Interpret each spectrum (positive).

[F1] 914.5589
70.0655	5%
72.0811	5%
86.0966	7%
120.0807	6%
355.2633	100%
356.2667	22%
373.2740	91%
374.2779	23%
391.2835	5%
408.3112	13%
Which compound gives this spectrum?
Small ions: 86.0966 C5H12N+, 72.0811 C4H10N+. Eluted at 4.1 min.

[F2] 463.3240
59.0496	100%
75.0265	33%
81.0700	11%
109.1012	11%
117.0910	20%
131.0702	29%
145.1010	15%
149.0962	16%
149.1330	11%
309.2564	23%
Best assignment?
Small ions: 149.1330 C11H17+, 149.0962 C10H13O+, 145.1010 C11H13+, 109.1012 C8H13+, 81.0700 C6H9+, 59.0496 C3H7O+. Ranked ion formulas (unconfirmed): C28H47O3S+ (96% of fragment height). Eluted at 4.9 min.

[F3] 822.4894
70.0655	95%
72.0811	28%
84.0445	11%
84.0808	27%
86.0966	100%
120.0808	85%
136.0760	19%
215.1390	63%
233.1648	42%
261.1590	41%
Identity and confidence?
Small ions: 136.0760 C8H10NO+, 86.0966 C5H12N+, 84.0808 C5H10N+, 84.0445 C4H6NO+, 72.0811 C4H10N+, 70.0655 C4H8N+. Eluted at 3.6 min.

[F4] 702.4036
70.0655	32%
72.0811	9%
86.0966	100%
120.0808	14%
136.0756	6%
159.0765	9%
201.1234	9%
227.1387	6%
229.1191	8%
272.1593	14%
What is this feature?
Small ions: 86.0966 C5H12N+, 72.0811 C4H10N+, 70.0655 C4H8N+. Eluted at 3.0 min.

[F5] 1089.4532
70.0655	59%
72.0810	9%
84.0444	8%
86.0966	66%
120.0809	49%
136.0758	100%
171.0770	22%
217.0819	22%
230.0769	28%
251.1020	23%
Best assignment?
Small ions: 136.0758 C8H10NO+, 86.0966 C5H12N+, 84.0444 C4H6NO+, 72.0810 C4H10N+, 70.0655 C4H8N+. Eluted at 3.0 min.

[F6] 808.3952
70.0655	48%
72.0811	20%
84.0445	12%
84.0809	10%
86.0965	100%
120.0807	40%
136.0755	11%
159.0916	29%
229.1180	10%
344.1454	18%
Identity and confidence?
Small ions: 159.0916 C10H11N2+, 86.0965 C5H12N+, 84.0809 C5H10N+, 84.0445 C4H6NO+, 72.0811 C4H10N+, 70.0655 C4H8N+. Eluted at 3.4 min.

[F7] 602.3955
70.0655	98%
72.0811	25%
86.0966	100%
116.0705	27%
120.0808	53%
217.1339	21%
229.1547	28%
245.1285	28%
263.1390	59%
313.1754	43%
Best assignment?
Small ions: 116.0705 C5H10NO2+, 86.0966 C5H12N+, 72.0811 C4H10N+, 70.0655 C4H8N+. Eluted at 3.5 min.

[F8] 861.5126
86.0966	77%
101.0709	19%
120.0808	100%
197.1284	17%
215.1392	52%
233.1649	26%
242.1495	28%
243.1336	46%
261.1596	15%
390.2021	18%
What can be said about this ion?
Best ion formula, uncertain: C42H69N8O11+. This scan alone may not settle the call. (p = 0.73). Eluted at 3.4 min.
Peak assignments: m/z 86.0966 C5H12N+ | m/z 101.0709 C4H9N2O+ | m/z 197.1284 C10H17N2O2+ | m/z 215.1392 C10H19N2O3+ | m/z 233.1649 C14H21N2O+ | m/z 242.1495 C11H20N3O3+ | m/z 243.1336 C11H19N2O4+ | m/z 261.1596 C15H21N2O2+

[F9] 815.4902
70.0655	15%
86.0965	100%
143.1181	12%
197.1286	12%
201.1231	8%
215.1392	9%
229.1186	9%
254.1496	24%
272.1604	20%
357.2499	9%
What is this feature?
Best ion formula, uncertain: C37H67N8O12+. (p = 0.70). Eluted at 3.2 min.
Peak assignments: m/z 70.0655 C4H8N+ | m/z 86.0965 C5H12N+ | m/z 143.1181 C7H15N2O+ | m/z 197.1286 C10H17N2O2+ | m/z 201.1231 C9H17N2O3+ | m/z 215.1392 C10H19N2O3+ | m/z 254.1496 C12H20N3O3+

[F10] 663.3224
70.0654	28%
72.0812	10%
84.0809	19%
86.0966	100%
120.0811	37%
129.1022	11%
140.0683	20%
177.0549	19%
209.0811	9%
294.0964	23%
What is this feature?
Small ions: 86.0966 C5H12N+, 84.0809 C5H10N+, 72.0812 C4H10N+, 70.0654 C4H8N+. Eluted at 3.5 min.

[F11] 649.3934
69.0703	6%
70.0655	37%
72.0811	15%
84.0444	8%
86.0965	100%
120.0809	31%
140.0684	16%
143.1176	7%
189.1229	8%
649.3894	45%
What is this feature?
Small ions: 86.0965 C5H12N+, 84.0444 C4H6NO+, 72.0811 C4H10N+, 70.0655 C4H8N+, 69.0703 C5H9+. Eluted at 3.7 min.

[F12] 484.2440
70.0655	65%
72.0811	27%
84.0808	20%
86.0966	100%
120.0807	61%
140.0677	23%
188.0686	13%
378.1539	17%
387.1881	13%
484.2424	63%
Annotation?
Small ions: 86.0966 C5H12N+, 84.0808 C5H10N+, 72.0811 C4H10N+, 70.0655 C4H8N+. Eluted at 3.2 min.

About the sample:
Organism: Mus musculus
Acquired on: Q Exactive
Sample: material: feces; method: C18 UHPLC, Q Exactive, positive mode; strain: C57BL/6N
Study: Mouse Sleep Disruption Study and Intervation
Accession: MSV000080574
